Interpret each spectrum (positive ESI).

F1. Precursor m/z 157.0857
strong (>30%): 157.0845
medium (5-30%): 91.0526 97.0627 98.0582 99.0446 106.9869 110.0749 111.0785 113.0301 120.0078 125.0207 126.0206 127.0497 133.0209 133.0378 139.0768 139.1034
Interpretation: Tentative composition C8H13O3+. Elutes at 0.6 min.

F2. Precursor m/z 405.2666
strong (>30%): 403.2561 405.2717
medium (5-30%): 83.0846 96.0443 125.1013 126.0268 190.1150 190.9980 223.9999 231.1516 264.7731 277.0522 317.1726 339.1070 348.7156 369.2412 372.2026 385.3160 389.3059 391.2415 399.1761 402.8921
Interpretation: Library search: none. Formula: undetermined. Low-mass fragments fit 96.0443 C5H6NO+. Elutes at 5.1 min.

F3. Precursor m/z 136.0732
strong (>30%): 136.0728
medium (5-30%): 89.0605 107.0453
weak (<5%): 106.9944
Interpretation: The ion is C6H11NNaO+. Another ion of the same compound would help confirm this. Elutes at 0.9 min.

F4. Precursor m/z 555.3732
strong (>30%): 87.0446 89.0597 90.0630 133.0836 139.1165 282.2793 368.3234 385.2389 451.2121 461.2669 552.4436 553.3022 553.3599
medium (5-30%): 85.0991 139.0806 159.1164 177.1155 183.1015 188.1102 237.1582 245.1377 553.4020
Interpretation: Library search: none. Formula: undetermined. Low-mass fragments fit 159.1164 C12H15+, 89.0597 C4H9O2+, 87.0446 C4H7O2+. Elutes at 5.8 min.

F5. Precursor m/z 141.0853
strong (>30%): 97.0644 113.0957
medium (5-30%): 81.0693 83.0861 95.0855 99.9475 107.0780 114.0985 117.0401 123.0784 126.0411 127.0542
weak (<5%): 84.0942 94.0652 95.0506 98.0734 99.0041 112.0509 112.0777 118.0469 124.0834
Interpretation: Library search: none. Formula: undetermined. Elutes at 1.0 min.
